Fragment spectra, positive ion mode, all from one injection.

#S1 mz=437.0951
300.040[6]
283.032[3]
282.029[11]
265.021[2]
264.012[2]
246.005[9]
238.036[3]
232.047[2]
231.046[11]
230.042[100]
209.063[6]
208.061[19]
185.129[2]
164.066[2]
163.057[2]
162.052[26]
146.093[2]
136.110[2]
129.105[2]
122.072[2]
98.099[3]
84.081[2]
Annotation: Best ion formula, uncertain: C20H18N2NaO8+. Retention 168 s.
Peak assignments: 230.042 C10H9NNaO4+ | 162.052 C7H9NNaO2+

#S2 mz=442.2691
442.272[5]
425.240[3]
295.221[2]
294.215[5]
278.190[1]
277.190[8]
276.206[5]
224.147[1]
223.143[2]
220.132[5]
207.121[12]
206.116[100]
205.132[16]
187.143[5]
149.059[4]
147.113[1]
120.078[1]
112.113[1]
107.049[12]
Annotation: Likely formula C25H35N3O4 ([M+H]+, ion C25H36N3O4+). Class: Phenols. Retention 211 s.
Possible structures for C25H35N3O4 [M+H]+ (probability): NCCCCN(CCCNC(=O)CCc1ccc(O)cc1)C(=O)CCc1ccc(O)cc1 (in silico): 0.11 | O=C(CCc1ccc(O)cc1)NCCCCNCCCNC(=O)CCc1ccc(O)cc1 (in silico): 0.05 | other: 0.84
Peak assignments: 442.272 precursor | 294.215 C16H28N3O2+ | 277.190 C16H25N2O2+ | 276.206 C16H26N3O+ | 220.132 C13H18NO2+ | 206.116 C12H16NO2+ | 205.132 C12H17N2O+ | 187.143 C9H19N2O2+ | 149.059 C9H9O2+ | 107.049 C7H7O+

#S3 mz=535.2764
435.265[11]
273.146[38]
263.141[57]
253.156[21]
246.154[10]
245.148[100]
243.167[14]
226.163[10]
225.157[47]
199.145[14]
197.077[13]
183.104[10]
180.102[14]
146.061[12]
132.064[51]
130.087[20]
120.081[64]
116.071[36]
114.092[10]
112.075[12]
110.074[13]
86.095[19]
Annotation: By mass alone: 130.087 C6H12NO2+, 120.081 C8H10N+, 116.071 C5H10NO2+, 114.092 C6H12NO+, 86.095 C5H12N+. Often a marker: 120.081 (phenylalanine immonium), 86.095 (leucine or isoleucine immonium); isomers are possible. Formula: undetermined. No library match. Retention 228 s.

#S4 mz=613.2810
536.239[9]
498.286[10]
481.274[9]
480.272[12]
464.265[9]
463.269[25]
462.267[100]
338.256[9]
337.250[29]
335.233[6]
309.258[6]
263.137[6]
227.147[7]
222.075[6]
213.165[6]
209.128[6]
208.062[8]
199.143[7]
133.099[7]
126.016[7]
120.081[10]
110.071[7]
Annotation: Best ion formula, uncertain: C26H49N2O10S2+. Retention 247 s.
Possible structures for C26H45NO10S2 [M+NH4]+ (probability): 3-Sulfocholyltaurine, CC(CCC(=O)NCCS(=O)(=O)O)C1CCC2C3C(O)CC4CC(OS(=O)(=O)O)CCC4(C)C3CC(O)C12C: 0.37 | CC(CCC(=O)NCCS(=O)(=O)O)C1CCC2C3C(OS(=O)(=O)O)CC4CC(O)CCC4(C)C3CC(O)C12C: 0.04 | other: 0.59
Peak assignments: 335.233 C19H31N2O3+ | 309.258 C23H33+ | 227.147 C13H23OS+ | 222.075 C11H12NO4+ | 209.128 C11H17N2O2+ | 199.143 C10H19N2O2+ | 120.081 C8H10N+

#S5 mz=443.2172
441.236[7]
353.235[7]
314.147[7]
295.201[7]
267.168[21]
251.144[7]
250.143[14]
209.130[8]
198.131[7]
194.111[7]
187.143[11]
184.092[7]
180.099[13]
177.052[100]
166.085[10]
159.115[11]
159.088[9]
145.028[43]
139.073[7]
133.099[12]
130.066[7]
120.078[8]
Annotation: Best ion formula, uncertain: C24H31N2O6+. Retention 251 s.

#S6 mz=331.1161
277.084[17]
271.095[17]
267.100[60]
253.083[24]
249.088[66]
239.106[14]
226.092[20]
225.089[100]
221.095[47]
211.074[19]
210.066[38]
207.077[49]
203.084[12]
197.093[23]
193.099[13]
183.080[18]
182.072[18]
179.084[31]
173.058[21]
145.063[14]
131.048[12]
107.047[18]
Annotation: Best ion formula, uncertain: C18H19O6+. Another ion of the same compound would help confirm this. Retention 243 s.

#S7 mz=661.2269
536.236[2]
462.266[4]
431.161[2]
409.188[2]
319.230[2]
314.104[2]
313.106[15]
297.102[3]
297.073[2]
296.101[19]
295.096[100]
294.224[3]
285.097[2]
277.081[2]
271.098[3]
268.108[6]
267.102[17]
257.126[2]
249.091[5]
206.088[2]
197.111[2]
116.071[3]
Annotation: Best ion formula, uncertain: C36H37O12+. Retention 245 s.
Peak assignments: 313.106 C18H17O5+ | 295.096 C18H15O4+ | 267.102 C17H15O3+ | 249.091 C17H13O2+

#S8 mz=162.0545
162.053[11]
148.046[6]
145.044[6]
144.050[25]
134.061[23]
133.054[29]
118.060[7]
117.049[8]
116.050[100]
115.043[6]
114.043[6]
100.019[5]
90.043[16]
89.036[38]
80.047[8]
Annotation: Likely formula C9H7NO2 ([M+H]+, ion C9H8NO2+). Class: Quinolines and derivatives. A better scan would help confirm this. Retention 169 s.
Possible structures for C9H7NO2 [M+H]+ (probability): 2,8-Quinolinediol, O=c1ccc2cccc(O)c2[nH]1: 0.25 | quinoline-2,6-diol, Oc1ccc2nc(O)ccc2c1: 0.05 | 5-hydroxy-1H-quinolin-2-one, O=c1ccc2c(O)cccc2[nH]1: 0.03 | other: 0.67
Peak assignments: 134.061 C8H8NO+ (CO lost) | 116.050 C8H6N+ (CH2O2 lost)

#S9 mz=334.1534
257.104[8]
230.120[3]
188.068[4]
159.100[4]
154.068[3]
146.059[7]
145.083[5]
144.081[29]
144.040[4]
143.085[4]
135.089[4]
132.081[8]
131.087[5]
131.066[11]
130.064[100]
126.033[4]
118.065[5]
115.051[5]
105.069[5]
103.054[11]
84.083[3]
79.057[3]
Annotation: Likely formula C20H19N3O2 ([M+H]+, ion C20H20N3O2+). Class: Indoles and derivatives. Retention 255 s.
Possible structures for C20H19N3O2 [M+H]+ (probability): O=C(O)C(Cc1c[nH]c2ccccc12)NCc1c[nH]c2ccccc12: 0.30 | CC1(OC(=O)C(N)Cc2c[nH]c3ccccc23)C=Nc2ccccc21: 0.05 | other: 0.65
Peak assignments: 146.059 C9H8NO+ | 144.081 C10H10N+ | 143.085 C11H11+ | 132.081 C9H10N+ | 130.064 C9H8N+ | 118.065 C8H8N+ | 115.051 C4H7N2O2+ | 105.069 C8H9+ | 103.054 C8H7+

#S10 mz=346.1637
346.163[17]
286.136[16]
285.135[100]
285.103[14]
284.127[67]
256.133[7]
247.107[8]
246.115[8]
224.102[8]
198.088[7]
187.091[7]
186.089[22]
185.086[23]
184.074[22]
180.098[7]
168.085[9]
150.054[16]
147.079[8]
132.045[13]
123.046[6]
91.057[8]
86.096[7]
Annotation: Best ion formula, uncertain: C19H24NO5+. Retention 156 s.
Peak assignments: 346.163 precursor | 285.135 C17H19NO3+• | 284.127 C17H18NO3+ (C2H6O2 lost) | 256.133 C16H18NO2+ (C3H6O3 lost) | 147.079 C10H11O+ | 132.045 C8H6NO+ | 86.096 C5H12N+

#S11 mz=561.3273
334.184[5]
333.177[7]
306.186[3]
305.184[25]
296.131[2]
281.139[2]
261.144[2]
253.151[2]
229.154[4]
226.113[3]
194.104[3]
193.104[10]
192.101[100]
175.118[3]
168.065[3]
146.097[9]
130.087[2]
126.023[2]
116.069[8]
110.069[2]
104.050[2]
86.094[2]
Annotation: Likely formula C29H44N4O7 ([M+H]+, ion C29H45N4O7+). A better scan would help confirm this. Retention 248 s.
Peak assignments: 333.177 C13H25N4O6+ | 305.184 C17H25N2O3+ | 229.154 C11H21N2O3+ | 192.101 C11H14NO2+ | 146.097 C10H12N+

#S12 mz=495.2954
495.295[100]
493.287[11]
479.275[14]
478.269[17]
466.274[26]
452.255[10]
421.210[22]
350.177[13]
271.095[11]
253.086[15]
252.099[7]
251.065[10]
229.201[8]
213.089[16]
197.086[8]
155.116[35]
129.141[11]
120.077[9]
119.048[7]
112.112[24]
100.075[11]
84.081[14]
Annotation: Likely formula C28H38N4O4 ([M+H]+, ion C28H39N4O4+). A better scan would help confirm this. Retention 204 s.
Peak assignments: 495.295 precursor | 479.275 C28H37N3O4+• | 478.269 C28H36N3O4+ (NH3 lost) | 452.255 C26H34N3O4+ (C2H5N lost) | 421.210 C25H29N2O4+ (C3H10N2 lost) | 350.177 C25H22N2+• | 253.086 C16H13O3+ | 252.099 C14H12N4O+• | 229.201 C11H25N4O+ | 213.089 C12H11N3O+• | 120.077 C3H10N3O2+ | 119.048 C6H5N3+• | 112.112 C7H14N+ | 100.075 C5H10NO+ | 84.081 C5H10N+

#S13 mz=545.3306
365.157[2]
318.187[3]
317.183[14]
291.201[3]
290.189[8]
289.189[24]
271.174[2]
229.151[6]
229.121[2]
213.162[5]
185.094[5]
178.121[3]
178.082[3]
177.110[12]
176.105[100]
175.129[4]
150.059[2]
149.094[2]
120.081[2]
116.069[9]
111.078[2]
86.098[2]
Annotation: Likely formula C29H44N4O6 ([M+H]+, ion C29H45N4O6+). Retention 262 s.
Peak assignments: 290.189 C21H24N+ | 213.162 C16H21+

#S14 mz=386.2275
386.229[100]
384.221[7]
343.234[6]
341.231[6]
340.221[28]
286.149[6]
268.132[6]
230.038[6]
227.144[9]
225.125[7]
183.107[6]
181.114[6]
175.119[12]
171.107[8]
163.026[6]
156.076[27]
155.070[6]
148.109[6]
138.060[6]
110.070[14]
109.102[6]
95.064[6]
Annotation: Best ion formula, uncertain: C18H32N3O6+. A better scan would help confirm this. Retention 173 s.

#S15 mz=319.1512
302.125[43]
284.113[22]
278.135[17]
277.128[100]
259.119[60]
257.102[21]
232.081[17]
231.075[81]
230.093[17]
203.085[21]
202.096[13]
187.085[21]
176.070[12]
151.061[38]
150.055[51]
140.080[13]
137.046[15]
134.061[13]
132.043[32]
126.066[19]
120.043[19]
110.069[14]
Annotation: Likely formula C14H18N6O3 ([M+H]+, ion C14H19N6O3+). Retention 181 s.
Peak assignments: 302.125 C14H16N5O3+ (NH3 lost) | 284.113 C14H14N5O2+ (H2O + NH3 lost) | 278.135 C13H18N4O3+• | 277.128 C13H17N4O3+ (CH2N2 lost) | 259.119 C13H15N4O2+ (CH4N2O lost) | 257.102 C13H13N4O2+ (CH6N2O lost) | 231.075 C12H11N2O3+ (C2H8N4 lost) | 230.093 C12H12N3O2+ (C2H7N3O lost) | 202.096 C11H12N3O+ | 187.085 C9H9N5+• | 176.070 C10H10NO2+ | 151.061 C6H7N4O+ | 150.055 C8H8NO2+ | 137.046 C5H5N4O+ | 126.066 C5H8N3O+ | 120.043 C5H4N4+•

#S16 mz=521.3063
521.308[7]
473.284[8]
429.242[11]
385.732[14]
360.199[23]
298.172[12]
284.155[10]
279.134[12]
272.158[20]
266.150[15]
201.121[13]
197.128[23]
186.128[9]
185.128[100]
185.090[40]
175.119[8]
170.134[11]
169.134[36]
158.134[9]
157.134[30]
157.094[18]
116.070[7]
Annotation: By mass alone: 169.134 C9H17N2O+, 157.134 C8H17N2O+, 116.070 C5H10NO2+. Formula: undetermined. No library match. Retention 208 s.

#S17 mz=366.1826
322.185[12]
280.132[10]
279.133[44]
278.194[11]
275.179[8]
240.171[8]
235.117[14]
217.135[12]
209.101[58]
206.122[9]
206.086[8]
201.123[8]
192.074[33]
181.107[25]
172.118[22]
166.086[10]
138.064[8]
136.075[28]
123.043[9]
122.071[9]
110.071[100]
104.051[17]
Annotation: By mass alone: 172.118 C6H14N5O+, 110.071 C5H8N3+. Often a marker: 110.071 (histidine immonium); isomers are possible. Formula: undetermined. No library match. Retention 202 s.

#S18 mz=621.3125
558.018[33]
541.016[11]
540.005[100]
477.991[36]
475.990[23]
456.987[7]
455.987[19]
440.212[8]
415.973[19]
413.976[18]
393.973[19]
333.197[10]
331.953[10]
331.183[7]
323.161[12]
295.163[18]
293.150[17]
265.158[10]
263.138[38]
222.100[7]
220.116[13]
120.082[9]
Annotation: Best ion formula, uncertain: C30H45N4O10+. Another ion of the same compound would help confirm this. Some main peaks are unassigned, so the spectrum may be mixed. Retention 218 s.

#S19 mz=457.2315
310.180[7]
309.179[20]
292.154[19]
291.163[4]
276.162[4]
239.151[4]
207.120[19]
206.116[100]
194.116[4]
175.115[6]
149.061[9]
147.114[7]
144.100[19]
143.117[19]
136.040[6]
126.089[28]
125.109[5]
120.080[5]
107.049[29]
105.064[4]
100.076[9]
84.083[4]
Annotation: Best ion formula, uncertain: C25H33N2O6+. Retention 239 s.
Possible structures for C25H32N2O6 [M+H]+ (probability): O=C(O)CCCN(CCCNC(=O)CCc1ccc(O)cc1)C(=O)CCc1ccc(O)cc1 (in silico): 0.12 | other: 0.88
Peak assignments: 309.179 C16H25N2O4+ | 292.154 C16H22NO4+ | 194.116 C11H16NO2+ | 143.117 C7H15N2O+ | 120.080 C8H10N+ | 107.049 C7H7O+ | 100.076 C5H10NO+

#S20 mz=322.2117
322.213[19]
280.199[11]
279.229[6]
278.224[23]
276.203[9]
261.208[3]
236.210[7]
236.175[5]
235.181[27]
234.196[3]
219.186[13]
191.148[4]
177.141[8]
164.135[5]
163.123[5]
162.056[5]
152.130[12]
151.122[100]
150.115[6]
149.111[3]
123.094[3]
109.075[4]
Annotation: Ranked ion formulas (unconfirmed): C17H28N3O3+ (63% of fragment height). Top candidate: [M+H]+ of C17H27N3O3. Assuming C17H28N3O3+: peaks explained: 278.224 C16H28N3O+, 236.175 C13H22N3O+, 235.181 C14H23N2O+, 219.186 C14H23N2+, 163.123 C10H15N2+, 151.122 C9H15N2+. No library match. Retention 171 s.

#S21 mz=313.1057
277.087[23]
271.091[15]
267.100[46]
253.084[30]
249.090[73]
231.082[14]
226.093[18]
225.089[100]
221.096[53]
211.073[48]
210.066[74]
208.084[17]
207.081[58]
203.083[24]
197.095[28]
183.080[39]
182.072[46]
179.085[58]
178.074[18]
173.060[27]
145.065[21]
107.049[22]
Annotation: Likely formula C18H16O5 ([M+H]+, ion C18H17O5+). Retention 243 s.
Peak assignments: 277.087 C18H13O3+ (2 H2O lost) | 267.100 C17H15O3+ (CH2O2 lost) | 249.090 C17H13O2+ (CH2O2 + H2O lost) | 231.082 C17H11O+ (CH6O4 lost) | 225.089 C15H13O2+ (C3H4O3 lost) | 221.096 C16H13O+ (C2H4O4 lost) | 207.081 C15H11O+ | 197.095 C14H13O+ | 183.080 C13H11O+ | 182.072 C13H10O+• | 179.085 C14H11+ | 173.060 C11H9O2+ | 145.065 C10H9O+ | 107.049 C7H7O+

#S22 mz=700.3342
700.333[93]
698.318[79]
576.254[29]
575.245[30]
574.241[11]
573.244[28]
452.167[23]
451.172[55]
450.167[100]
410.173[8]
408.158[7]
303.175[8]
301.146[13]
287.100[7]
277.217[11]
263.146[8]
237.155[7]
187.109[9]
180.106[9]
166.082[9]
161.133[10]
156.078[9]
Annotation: [M+Na]+ of C32H55NO12S; a weak lead is CC(CCC(=O)NCCS(=O)(=O)O)C1CCC2C3C(O)CC4CC(OC5OC(CO)C(O)C(O)C5O)CCC4(C)C3CC(O)C12C or something close to it. A better scan would help confirm this. Retention 257 s.
Peak assignments: 700.333 precursor | 450.167 C21H31NaO7S+• | 263.146 C16H23OS+ | 187.109 C11H16NaO+ | 161.133 C12H17+ | 156.078 C9H11NNa+

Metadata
Organism or sample type: Mus musculus
Acquired on: maXis
Preparation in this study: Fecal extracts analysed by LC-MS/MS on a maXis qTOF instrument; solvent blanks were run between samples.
Run details: method: maXis qTOF, LC-MS/MS; treatment: antibiotics (ampicillin, vancomycin, neomycin, metronidazole) and bile acid gavage; material: feces; time: before antibiotics
Project: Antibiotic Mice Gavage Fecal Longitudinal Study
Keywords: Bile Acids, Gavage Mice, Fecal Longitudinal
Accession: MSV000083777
